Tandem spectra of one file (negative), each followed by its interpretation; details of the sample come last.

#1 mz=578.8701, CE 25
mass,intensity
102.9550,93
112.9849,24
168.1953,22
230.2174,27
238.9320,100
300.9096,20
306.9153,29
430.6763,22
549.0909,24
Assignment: Reads as inorganic or metal-containing ion. Eluted at 12.7 min.

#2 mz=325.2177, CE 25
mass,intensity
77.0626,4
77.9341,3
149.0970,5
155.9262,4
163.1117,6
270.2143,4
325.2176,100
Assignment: Composition C22H29O2-; not identified further. This scan alone may not settle the call. Eluted at 12.7 min.

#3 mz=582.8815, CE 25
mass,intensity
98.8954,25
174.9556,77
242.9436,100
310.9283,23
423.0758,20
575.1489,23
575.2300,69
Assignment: Reads as inorganic or metal-containing ion. Eluted at 12.7 min.

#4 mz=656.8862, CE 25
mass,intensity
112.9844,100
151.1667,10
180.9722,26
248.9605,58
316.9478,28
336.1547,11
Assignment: Reads as inorganic or metal-containing ion. Eluted at 12.7 min.

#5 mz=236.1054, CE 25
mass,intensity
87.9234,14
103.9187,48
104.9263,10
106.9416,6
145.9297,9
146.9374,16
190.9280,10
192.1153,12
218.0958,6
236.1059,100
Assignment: Reads as inorganic or metal-containing ion. The spectrum may be mixed. Eluted at 12.7 min.

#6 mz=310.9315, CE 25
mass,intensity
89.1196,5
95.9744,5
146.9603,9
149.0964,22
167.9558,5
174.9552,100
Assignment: Reads as inorganic or metal-containing ion. The spectrum may be mixed. Eluted at 12.7 min.

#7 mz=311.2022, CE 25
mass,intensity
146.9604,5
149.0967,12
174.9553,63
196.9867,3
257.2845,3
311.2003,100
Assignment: Tentative composition C21H27O2-. Eluted at 12.8 min.

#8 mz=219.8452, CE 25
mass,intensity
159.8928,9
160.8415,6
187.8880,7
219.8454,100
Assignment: Reads as inorganic or metal-containing ion. This scan alone may not settle the call. Eluted at 12.8 min.

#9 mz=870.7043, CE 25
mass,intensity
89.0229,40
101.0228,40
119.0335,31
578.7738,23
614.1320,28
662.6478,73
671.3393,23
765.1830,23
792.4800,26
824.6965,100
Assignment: Tentative composition C50H96NO10-. This scan alone may not settle the call. Much of the strong signal is not assigned to this ion. Eluted at 12.8 min.

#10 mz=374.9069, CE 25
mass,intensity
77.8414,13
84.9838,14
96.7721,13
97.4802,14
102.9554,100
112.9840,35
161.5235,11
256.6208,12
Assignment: Reads as salt cluster ion (C5H5O10ClNa5-). This scan alone may not settle the call. Eluted at 12.8 min.

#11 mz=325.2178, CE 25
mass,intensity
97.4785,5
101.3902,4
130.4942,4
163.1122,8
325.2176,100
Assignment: Tentative composition C22H29O2-. This scan alone may not settle the call. Eluted at 12.8 min.

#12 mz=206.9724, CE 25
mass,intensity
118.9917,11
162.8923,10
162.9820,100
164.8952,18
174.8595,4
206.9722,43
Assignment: Reads as inorganic or metal-containing ion. Eluted at 12.8 min.

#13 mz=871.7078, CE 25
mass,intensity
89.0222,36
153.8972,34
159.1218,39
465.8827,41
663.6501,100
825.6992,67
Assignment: Tentative composition C50H96NO10-. The selected precursor is its M+1 isotope peak. Eluted at 12.8 min.

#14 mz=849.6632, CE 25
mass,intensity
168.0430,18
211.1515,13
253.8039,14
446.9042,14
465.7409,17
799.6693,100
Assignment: A weak lead: SM 42:1;O2, C47H95N2O6P, [M+Cl]-. This scan alone may not settle the call. Eluted at 12.9 min.

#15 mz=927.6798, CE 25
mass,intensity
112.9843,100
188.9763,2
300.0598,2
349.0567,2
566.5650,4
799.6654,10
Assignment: Composition C49H97N2NaO10P-; not identified further. Another ion of the same compound would help confirm this. Eluted at 12.9 min.

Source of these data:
Species: Homo sapiens
Mass spectrometer: Thermo Q Exactive Orbitrap
Run details: method: negative ion mode; extract: methanol-chloroform lipid extraction; strain: RCC4; medium: DMEM with 10% fetal bovine serum; genotype: STBD1 knockdown (shSTBD1); material: renal cancer cells
Study: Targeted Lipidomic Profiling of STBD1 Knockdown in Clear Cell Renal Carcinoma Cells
